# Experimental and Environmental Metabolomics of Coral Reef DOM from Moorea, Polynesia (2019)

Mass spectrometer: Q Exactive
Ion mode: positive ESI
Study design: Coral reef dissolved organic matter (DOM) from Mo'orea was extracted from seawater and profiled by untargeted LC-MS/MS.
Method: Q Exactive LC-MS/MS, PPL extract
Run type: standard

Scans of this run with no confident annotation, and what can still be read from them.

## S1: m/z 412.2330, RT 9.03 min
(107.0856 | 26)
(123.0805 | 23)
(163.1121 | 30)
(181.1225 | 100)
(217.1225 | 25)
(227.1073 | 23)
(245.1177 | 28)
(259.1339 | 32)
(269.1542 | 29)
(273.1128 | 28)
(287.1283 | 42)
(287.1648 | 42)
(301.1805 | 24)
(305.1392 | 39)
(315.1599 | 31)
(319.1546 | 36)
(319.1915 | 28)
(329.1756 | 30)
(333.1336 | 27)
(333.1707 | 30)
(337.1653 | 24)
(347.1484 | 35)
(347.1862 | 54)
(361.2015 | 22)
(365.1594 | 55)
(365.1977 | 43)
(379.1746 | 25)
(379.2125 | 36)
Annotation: C21H34NO7+; most likely C21H30O7 as [M+NH4]+. No structure assigned. Confidence 0.72.
Annotated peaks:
107.0856 C8H11+
123.0805 C8H11O+
163.1121 C11H15O+
181.1225 C11H17O2+
217.1225 C14H17O2+
269.1542 C18H21O2+
287.1648 C18H23O3+
301.1805 C19H25O3+
315.1599 C19H23O4+ (C2H11NO3 lost)
319.1546 C18H23O5+ (C3H11NO2 lost)
319.1915 C19H27O4+ (C2H7NO3 lost)
329.1756 C20H25O4+ (CH9NO3 lost)
333.1707 C19H25O5+ (C2H9NO2 lost)
337.1653 C18H25O6+ (C3H9NO lost)
347.1862 C20H27O5+ (CH7NO2 lost)

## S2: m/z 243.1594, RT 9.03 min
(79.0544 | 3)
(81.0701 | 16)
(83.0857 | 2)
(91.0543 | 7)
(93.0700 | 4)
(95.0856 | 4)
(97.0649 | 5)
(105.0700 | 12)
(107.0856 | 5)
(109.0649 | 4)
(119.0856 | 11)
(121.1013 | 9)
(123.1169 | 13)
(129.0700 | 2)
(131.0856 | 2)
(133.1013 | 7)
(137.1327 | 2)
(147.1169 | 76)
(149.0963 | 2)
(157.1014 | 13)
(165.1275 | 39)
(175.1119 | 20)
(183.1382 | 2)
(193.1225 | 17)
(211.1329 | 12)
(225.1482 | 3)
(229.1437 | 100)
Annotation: A weak lead: FA 12:2;O2 methyl ester, C13H22O4, [M+H]+. Confidence 0.55.
Annotated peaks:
81.0701 C6H9+
91.0543 C7H7+
97.0649 C6H9O+
105.0700 C8H9+
107.0856 C8H11+
119.0856 C9H11+
121.1013 C9H13+
123.1169 C9H15+
133.1013 C10H13+
147.1169 C11H15+ (C2H8O4 lost)
157.1014 C12H13+ (CH10O4 lost)
165.1275 C11H17O+ (C2H6O3 lost)
175.1119 C12H15O+ (CH8O3 lost)
193.1225 C12H17O2+ (CH6O2 lost)
211.1329 C12H19O3+ (CH4O lost)
229.1437 C12H21O4+ (CH2 lost)

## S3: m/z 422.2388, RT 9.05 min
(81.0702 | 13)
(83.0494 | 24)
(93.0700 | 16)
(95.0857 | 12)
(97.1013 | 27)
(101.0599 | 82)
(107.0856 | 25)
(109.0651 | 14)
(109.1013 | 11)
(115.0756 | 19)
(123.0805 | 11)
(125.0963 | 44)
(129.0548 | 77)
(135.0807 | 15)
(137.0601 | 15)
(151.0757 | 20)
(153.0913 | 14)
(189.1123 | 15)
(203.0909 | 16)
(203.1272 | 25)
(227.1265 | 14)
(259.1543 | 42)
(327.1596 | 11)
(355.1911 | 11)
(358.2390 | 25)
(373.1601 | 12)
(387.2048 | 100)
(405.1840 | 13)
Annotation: C19H36NO9+; most likely C19H32O9 as [M+NH4]+. No structure assigned. Confidence 0.99.
Annotated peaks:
81.0702 C6H9+
83.0494 C5H7O+
93.0700 C7H9+
95.0857 C7H11+
97.1013 C7H13+
101.0599 C5H9O2+
107.0856 C8H11+
109.0651 C7H9O+
109.1013 C8H13+
115.0756 C6H11O2+
123.0805 C8H11O+
125.0963 C8H13O+
129.0548 C6H9O3+
135.0807 C9H11O+
137.0601 C8H9O2+
151.0757 C9H11O2+
153.0913 C9H13O2+
189.1123 C9H17O4+
203.0909 C9H15O5+
203.1272 C10H19O4+
259.1543 C13H23O5+

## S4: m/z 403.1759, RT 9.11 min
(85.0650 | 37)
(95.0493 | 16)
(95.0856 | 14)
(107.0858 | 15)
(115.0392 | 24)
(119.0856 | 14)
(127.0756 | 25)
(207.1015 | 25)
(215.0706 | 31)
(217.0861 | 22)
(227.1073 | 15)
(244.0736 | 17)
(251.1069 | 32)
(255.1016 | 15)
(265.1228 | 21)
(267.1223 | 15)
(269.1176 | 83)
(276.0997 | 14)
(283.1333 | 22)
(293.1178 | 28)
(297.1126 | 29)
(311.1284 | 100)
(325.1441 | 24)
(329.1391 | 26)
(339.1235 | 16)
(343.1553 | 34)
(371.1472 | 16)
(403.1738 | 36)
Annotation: C22H27O7+; most likely C22H26O7 as [M+H]+. No structure assigned. Confidence 0.70.
Annotated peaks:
85.0650 C5H9O+
95.0493 C6H7O+
95.0856 C7H11+
107.0858 C8H11+
115.0392 C5H7O3+
119.0856 C9H11+
127.0756 C7H11O2+
207.1015 C12H15O3+
215.0706 C13H11O3+
217.0861 C13H13O3+
227.1073 C15H15O2+
244.0736 C14H12O4+•
251.1069 C17H15O2+
255.1016 C16H15O3+
265.1228 C18H17O2+
267.1223 C14H19O5+
269.1176 C17H17O3+
276.0997 C15H16O5+•
283.1333 C18H19O3+
293.1178 C19H17O3+
297.1126 C18H17O4+
311.1284 C19H19O4+ (C3H8O3 lost)
325.1441 C20H21O4+ (C2H6O3 lost)
329.1391 C19H21O5+ (C3H6O2 lost)
339.1235 C20H19O5+ (C2H8O2 lost)
343.1553 C20H23O5+ (C2H4O2 lost)
403.1738 C22H27O7+ precursor

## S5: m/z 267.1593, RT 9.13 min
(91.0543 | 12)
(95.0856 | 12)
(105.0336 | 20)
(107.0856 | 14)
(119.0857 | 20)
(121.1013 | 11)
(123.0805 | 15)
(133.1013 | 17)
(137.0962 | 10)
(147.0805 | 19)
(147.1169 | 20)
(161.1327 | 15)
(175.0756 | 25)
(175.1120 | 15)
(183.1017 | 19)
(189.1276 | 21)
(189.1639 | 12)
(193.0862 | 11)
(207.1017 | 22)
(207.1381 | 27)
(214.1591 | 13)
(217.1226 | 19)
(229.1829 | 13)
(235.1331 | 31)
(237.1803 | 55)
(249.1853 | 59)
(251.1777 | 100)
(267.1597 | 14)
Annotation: The ion is C15H23O4+. Confidence 1.00.
Annotated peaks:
91.0543 C7H7+
95.0856 C7H11+
105.0336 C7H5O+
107.0856 C8H11+
119.0857 C9H11+
121.1013 C9H13+
123.0805 C8H11O+
133.1013 C10H13+
137.0962 C9H13O+
147.0805 C10H11O+
147.1169 C11H15+
161.1327 C12H17+
175.1120 C12H15O+ (C3H8O3 lost)
183.1017 C10H15O3+ (C5H8O lost)
189.1276 C13H17O+ (C2H6O3 lost)
189.1639 C14H21+ (CH2O4 lost)
193.0862 C11H13O3+ (C4H10O lost)
207.1017 C12H15O3+ (C3H8O lost)
207.1381 C13H19O2+ (C2H4O2 lost)
217.1226 C14H17O2+ (CH6O2 lost)
235.1331 C14H19O3+ (CH4O lost)
267.1597 C15H23O4+ precursor

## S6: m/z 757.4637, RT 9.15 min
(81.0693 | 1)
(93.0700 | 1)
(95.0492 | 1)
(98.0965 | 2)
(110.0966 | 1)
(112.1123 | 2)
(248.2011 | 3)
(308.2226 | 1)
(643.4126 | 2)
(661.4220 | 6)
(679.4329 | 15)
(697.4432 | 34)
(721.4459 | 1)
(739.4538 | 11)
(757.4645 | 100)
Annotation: C42H65N2O10+; most likely C42H64N2O10 as [M+H]+. No structure assigned. Confidence 0.73.
Chance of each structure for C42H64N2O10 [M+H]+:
CNCCNCC1(O)C2OC(=O)C=C2C2C(CC3(O)C2(C)CCC2C3(O)CC3CC(C(C)C4CCCC4)CCC4C(O)CCC2(C=O)C34OC(C)=O)C1O (in silico) (0.05)
CNCCNCC1(O)C2OC(=O)C=C2C2C(CC3(OC(C)=O)C2(C)CCC2C3(O)CC3CC(C(C)C4CCCC4)CCC4C(O)CCC2(C=O)C34O)C1O (in silico) (0.03)
CNCCNCC1(O)C2OC(=O)C=C2C2C(CC3(O)C2(C)CCC2C3(O)CC3CC(C(C)C4CCCC4)CCC4C(OC(C)=O)CCC2(C=O)C34O)C1O (in silico) (0.03)
not listed (0.89)
Annotated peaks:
98.0965 C6H12N+
112.1123 C7H14N+
248.2011 C16H26NO+
643.4126 C40H55N2O5+
661.4220 C40H57N2O6+ (C2H8O4 lost)
679.4329 C40H59N2O7+ (C2H6O3 lost)
697.4432 C40H61N2O8+ (C2H4O2 lost)
739.4538 C42H63N2O9+ (H2O lost)
757.4645 C42H65N2O10+ precursor

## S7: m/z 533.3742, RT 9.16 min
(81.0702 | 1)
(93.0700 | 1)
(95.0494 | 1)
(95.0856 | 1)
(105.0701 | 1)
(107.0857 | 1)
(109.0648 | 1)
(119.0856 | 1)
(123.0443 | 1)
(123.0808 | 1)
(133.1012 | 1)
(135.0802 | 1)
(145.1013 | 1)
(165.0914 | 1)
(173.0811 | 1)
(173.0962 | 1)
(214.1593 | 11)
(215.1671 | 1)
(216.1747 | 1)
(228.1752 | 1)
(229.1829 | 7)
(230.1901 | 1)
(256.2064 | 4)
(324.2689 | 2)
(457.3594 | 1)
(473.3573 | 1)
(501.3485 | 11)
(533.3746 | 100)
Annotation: Tentative formulas, best first: C34H49N2O3+ (96% of fragment height). The first would be C34H48N2O3 as [M+H]+. Assuming C34H49N2O3+: assigned ions: 501.3485 C33H45N2O2+, 457.3594 C32H45N2+, 324.2689 C23H34N+, 256.2064 C18H26N+, 230.1901 C16H24N+, 228.1752 C16H22N+, 216.1747 C15H22N+, 214.1593 C15H20N+, 173.0962 C12H13O+, 165.0914 C10H13O2+, 145.1013 C11H13+, 135.0802 C9H11O+, 133.1012 C10H13+, 123.0808 C8H11O+, 123.0443 C7H7O2+, 119.0856 C9H11+, 109.0648 C7H9O+, 107.0857 C8H11+, 105.0701 C8H9+, 95.0856 C7H11+, 95.0494 C6H7O+, 93.0700 C7H9+, 81.0702 C6H9+. Losses from the precursor: CH4O to 501.3485.

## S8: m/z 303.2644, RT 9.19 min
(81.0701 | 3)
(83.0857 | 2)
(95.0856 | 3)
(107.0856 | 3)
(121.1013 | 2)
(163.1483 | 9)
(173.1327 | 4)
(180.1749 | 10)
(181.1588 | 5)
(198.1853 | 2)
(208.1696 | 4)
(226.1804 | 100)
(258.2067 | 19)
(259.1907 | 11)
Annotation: Best ion formula, uncertain: C16H35N2O3+. Confidence 0.60.
Annotated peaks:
163.1483 C12H19+
208.1696 C13H22NO+ (C3H13NO2 lost)
226.1804 C13H24NO2+ (C3H11NO lost)
258.2067 C14H28NO3+ (C2H7N lost)

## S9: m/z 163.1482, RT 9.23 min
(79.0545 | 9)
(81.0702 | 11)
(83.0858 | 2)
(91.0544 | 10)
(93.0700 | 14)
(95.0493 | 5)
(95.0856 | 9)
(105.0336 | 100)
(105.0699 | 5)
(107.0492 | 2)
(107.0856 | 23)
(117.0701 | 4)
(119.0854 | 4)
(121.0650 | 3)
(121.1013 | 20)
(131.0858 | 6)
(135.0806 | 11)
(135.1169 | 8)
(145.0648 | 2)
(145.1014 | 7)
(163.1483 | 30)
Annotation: The ion is C12H19+. Possibly formed in the source.

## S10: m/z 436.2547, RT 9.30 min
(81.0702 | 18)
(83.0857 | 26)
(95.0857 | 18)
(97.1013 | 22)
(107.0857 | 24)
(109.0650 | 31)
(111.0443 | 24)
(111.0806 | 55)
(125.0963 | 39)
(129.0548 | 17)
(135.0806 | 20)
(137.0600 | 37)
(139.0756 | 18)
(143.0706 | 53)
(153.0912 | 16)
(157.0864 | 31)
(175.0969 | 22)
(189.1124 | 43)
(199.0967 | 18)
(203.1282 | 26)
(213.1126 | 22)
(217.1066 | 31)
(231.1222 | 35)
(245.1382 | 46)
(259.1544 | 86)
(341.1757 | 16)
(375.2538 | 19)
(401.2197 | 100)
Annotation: The ion is C20H38NO9+. Confidence 1.00.
Annotated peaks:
81.0702 C6H9+
83.0857 C6H11+
95.0857 C7H11+
97.1013 C7H13+
107.0857 C8H11+
109.0650 C7H9O+
111.0443 C6H7O2+
111.0806 C7H11O+
125.0963 C8H13O+
129.0548 C6H9O3+
135.0806 C9H11O+
137.0600 C8H9O2+
139.0756 C8H11O2+
143.0706 C7H11O3+
153.0912 C9H13O2+
157.0864 C8H13O3+
175.0969 C8H15O4+
189.1124 C9H17O4+
199.0967 C10H15O4+
203.1282 C10H19O4+
213.1126 C11H17O4+
217.1066 C10H17O5+
231.1222 C11H19O5+
245.1382 C12H21O5+
259.1544 C13H23O5+

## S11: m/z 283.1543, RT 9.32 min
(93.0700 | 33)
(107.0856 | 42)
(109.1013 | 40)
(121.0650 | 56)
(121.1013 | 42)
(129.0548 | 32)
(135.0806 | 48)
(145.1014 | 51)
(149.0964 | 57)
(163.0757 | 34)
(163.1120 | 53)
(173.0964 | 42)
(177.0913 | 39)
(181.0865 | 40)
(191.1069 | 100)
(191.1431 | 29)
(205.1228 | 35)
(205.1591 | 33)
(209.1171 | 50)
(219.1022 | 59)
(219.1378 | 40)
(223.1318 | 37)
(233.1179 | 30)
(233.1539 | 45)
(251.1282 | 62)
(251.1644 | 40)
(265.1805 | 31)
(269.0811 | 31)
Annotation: C15H23O5+; most likely C15H22O5 as [M+H]+. No structure assigned. Confidence 0.85.
Annotated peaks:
93.0700 C7H9+
107.0856 C8H11+
109.1013 C8H13+
121.0650 C8H9O+
121.1013 C9H13+
129.0548 C6H9O3+
135.0806 C9H11O+
145.1014 C11H13+
149.0964 C10H13O+
163.0757 C10H11O2+
163.1120 C11H15O+
173.0964 C12H13O+
177.0913 C11H13O2+
181.0865 C10H13O3+
191.1069 C12H15O2+ (C3H8O3 lost)
191.1431 C13H19O+ (C2H4O4 lost)
205.1228 C13H17O2+ (C2H6O3 lost)
205.1591 C14H21O+ (CH2O4 lost)
209.1171 C12H17O3+ (C3H6O2 lost)
219.1022 C13H15O3+ (C2H8O2 lost)
219.1378 C14H19O2+ (CH2O2 + H2O lost)
233.1179 C14H17O3+ (CH6O2 lost)
251.1282 C14H19O4+ (CH4O lost)

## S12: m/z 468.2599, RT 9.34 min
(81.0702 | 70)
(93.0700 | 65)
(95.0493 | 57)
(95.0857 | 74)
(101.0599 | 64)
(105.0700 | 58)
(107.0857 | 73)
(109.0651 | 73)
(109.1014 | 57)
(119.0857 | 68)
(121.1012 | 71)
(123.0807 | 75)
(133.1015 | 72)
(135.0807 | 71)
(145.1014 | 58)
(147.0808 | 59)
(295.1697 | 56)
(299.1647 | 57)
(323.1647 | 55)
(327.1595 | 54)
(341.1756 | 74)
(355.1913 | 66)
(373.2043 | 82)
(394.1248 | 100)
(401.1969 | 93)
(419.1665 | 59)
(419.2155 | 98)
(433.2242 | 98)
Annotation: C24H38NO8+; most likely C24H34O8 as [M+NH4]+. No structure assigned. Confidence 0.95.
Annotated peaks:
81.0702 C6H9+
93.0700 C7H9+
95.0493 C6H7O+
95.0857 C7H11+
101.0599 C5H9O2+
105.0700 C8H9+
107.0857 C8H11+
109.0651 C7H9O+
109.1014 C8H13+
119.0857 C9H11+
121.1012 C9H13+
123.0807 C8H11O+
133.1015 C10H13+
135.0807 C9H11O+
145.1014 C11H13+
147.0808 C10H11O+
323.1647 C21H23O3+
341.1756 C21H25O4+
355.1913 C22H27O4+
401.1969 C23H29O6+ (CH9NO2 lost)

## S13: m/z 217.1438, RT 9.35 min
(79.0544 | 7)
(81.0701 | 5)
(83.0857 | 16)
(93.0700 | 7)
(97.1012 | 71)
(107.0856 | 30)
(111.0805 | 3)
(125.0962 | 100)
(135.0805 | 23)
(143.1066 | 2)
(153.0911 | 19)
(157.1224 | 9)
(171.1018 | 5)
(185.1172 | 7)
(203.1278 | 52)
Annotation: [M+H]+ of C11H20O4, probably Dimethyl azelate, COC(=O)CCCCCCCC(=O)OC. Confidence 0.71.
Chance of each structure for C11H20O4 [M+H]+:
Dimethyl azelate, COC(=O)CCCCCCCC(=O)OC (0.71)
10-Methoxy-10-oxodecanoic acid, COC(=O)CCCCCCCCC(=O)O (0.04)
not listed (0.25)
Annotated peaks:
79.0544 C6H7+
81.0701 C6H9+
83.0857 C6H11+
93.0700 C7H9+
97.1012 C7H13+
107.0856 C8H11+
125.0962 C8H13O+ (C3H8O3 lost)
135.0805 C9H11O+ (C2H10O3 lost)
153.0911 C9H13O2+ (C2H8O2 lost)
157.1224 C9H17O2+ (piece *CCCCCCCC(=O)OC)
171.1018 C9H15O3+ (C2H6O lost)
185.1172 C10H17O3+ (CH4O lost)
203.1278 C10H19O4+ (CH2 lost)

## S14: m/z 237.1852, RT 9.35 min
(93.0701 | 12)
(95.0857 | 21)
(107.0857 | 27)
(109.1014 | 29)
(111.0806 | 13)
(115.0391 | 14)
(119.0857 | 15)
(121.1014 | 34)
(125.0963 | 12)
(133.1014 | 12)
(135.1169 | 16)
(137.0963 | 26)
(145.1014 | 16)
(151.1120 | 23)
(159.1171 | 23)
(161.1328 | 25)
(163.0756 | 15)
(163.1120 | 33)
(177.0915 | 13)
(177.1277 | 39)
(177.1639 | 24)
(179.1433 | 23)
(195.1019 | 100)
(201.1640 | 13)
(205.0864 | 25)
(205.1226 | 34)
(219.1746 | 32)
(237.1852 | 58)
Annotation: The ion is C15H25O2+. Confidence 1.00.
Annotated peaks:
93.0701 C7H9+
95.0857 C7H11+
107.0857 C8H11+
109.1014 C8H13+
111.0806 C7H11O+
119.0857 C9H11+
121.1014 C9H13+
125.0963 C8H13O+
133.1014 C10H13+
135.1169 C10H15+
137.0963 C9H13O+
151.1120 C10H15O+ (C5H10O lost)
159.1171 C12H15+ (C3H10O2 lost)
161.1328 C12H17+ (C3H8O2 lost)
163.1120 C11H15O+ (C4H10O lost)
177.1277 C12H17O+ (C3H8O lost)
177.1639 C13H21+ (C2H4O2 lost)
179.1433 C12H19O+ (C3H6O lost)
201.1640 C15H21+ (2 H2O lost)
219.1746 C15H23O+ (H2O lost)
237.1852 C15H25O2+ precursor

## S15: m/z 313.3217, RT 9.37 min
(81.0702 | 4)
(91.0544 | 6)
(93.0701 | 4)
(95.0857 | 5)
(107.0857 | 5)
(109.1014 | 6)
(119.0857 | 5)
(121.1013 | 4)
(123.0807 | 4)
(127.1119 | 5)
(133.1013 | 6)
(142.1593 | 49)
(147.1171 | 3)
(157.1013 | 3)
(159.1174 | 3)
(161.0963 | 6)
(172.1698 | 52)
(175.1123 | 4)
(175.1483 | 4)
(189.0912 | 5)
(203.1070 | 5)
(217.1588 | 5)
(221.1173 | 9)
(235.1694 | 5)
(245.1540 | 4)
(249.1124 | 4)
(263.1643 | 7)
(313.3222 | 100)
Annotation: Best ion formula, uncertain: C19H41N2O+. Confidence 0.75.
Annotated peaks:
81.0702 C6H9+
91.0544 C7H7+
93.0701 C7H9+
95.0857 C7H11+
107.0857 C8H11+
109.1014 C8H13+
119.0857 C9H11+
121.1013 C9H13+
123.0807 C8H11O+
127.1119 C8H15O+
133.1013 C10H13+
142.1593 C9H20N+
147.1171 C11H15+
172.1698 C10H22NO+
313.3222 C19H41N2O+ precursor

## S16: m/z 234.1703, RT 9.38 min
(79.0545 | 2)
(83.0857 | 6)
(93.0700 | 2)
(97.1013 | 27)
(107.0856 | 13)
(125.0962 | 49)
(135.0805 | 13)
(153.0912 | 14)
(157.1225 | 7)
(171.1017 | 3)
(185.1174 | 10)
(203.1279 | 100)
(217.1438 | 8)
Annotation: [M+NH4]+ of C11H20O4; best candidate, uncertain: Dimethyl azelate, COC(=O)CCCCCCCC(=O)OC. Confidence 0.52.
Chance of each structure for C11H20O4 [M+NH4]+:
Dimethyl azelate, COC(=O)CCCCCCCC(=O)OC (0.52)
10-Methoxy-10-oxodecanoic acid, COC(=O)CCCCCCCCC(=O)O (0.06)
not listed (0.42)
Annotated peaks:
83.0857 C6H11+
97.1013 C7H13+
107.0856 C8H11+
125.0962 C8H13O+
135.0805 C9H11O+ (C2H13NO3 lost)
153.0912 C9H13O2+ (C2H11NO2 lost)
157.1225 C9H17O2+ (C2H7NO2 lost)
185.1174 C10H17O3+ (CH7NO lost)
203.1279 C10H19O4+ (CH5N lost)
217.1438 C11H21O4+ (NH3 lost)

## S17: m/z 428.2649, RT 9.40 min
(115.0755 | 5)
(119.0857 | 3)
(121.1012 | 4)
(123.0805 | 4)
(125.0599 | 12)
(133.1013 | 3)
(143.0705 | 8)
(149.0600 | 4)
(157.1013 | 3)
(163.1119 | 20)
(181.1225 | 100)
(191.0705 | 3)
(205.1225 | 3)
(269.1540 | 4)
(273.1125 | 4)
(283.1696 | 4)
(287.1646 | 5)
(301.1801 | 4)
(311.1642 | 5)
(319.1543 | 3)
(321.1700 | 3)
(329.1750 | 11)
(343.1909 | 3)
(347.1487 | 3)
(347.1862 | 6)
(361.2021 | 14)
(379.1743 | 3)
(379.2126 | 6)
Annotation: C22H38NO7+; most likely C22H34O7 as [M+NH4]+. No structure assigned. Confidence 0.87.
Annotated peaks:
115.0755 C6H11O2+
121.1012 C9H13+
123.0805 C8H11O+
125.0599 C7H9O2+
143.0705 C7H11O3+
149.0600 C9H9O2+
163.1119 C11H15O+
181.1225 C11H17O2+
311.1642 C20H23O3+
329.1750 C20H25O4+ (C2H13NO3 lost)
347.1862 C20H27O5+ (C2H11NO2 lost)
361.2021 C21H29O5+ (CH9NO2 lost)
379.2126 C21H31O6+ (CH7NO lost)

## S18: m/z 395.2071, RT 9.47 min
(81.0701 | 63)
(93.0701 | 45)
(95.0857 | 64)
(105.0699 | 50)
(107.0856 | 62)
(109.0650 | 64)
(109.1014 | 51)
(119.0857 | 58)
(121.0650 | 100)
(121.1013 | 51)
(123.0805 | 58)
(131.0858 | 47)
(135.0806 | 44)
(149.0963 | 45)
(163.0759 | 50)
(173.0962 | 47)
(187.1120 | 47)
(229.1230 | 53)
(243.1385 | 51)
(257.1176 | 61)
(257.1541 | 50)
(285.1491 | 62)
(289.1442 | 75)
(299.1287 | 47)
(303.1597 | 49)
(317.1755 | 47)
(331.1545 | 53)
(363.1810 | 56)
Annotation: C21H31O7+; most likely C21H30O7 as [M+H]+. No structure assigned. Confidence 0.87.
Annotated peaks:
81.0701 C6H9+
93.0701 C7H9+
95.0857 C7H11+
105.0699 C8H9+
107.0856 C8H11+
109.0650 C7H9O+
109.1014 C8H13+
119.0857 C9H11+
121.0650 C8H9O+
121.1013 C9H13+
123.0805 C8H11O+
131.0858 C10H11+
135.0806 C9H11O+
149.0963 C10H13O+
163.0759 C10H11O2+
173.0962 C12H13O+
187.1120 C13H15O+
229.1230 C15H17O2+
243.1385 C16H19O2+
257.1541 C17H21O2+
285.1491 C18H21O3+
289.1442 C17H21O4+
299.1287 C18H19O4+ (C3H12O3 lost)
303.1597 C18H23O4+ (C3H8O3 lost)
317.1755 C19H25O4+ (C2H6O3 lost)
331.1545 C19H23O5+ (C2H8O2 lost)
363.1810 C20H27O6+ (CH4O lost)

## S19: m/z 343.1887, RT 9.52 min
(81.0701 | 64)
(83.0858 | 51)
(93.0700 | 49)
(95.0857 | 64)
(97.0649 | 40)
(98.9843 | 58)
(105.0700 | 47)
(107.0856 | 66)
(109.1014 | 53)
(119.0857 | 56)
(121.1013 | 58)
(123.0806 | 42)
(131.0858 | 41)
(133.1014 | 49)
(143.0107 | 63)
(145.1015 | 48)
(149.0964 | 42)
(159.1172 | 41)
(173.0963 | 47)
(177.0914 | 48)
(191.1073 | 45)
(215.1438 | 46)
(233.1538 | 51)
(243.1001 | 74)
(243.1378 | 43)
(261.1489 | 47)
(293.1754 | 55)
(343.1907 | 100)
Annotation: Best ion formula, uncertain: C19H28NaO4+. Confidence 0.55.
Annotated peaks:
81.0701 C6H9+
83.0858 C6H11+
93.0700 C7H9+
95.0857 C7H11+
97.0649 C6H9O+
105.0700 C8H9+
107.0856 C8H11+
109.1014 C8H13+
119.0857 C9H11+
121.1013 C9H13+
123.0806 C8H11O+
131.0858 C10H11+
133.1014 C10H13+
143.0107 C7H4NaO2+
145.1015 C11H13+
149.0964 C10H13O+
159.1172 C12H15+
173.0963 C12H13O+
177.0914 C11H13O2+
191.1073 C12H15O2+
215.1438 C15H19O+
233.1538 C15H21O2+
243.1001 C13H16NaO3+
243.1378 C16H19O2+
261.1489 C16H21O3+ (C3H7NaO lost)
293.1754 C17H25O4+ (C2H3Na lost)
343.1907 C19H28NaO4+ precursor
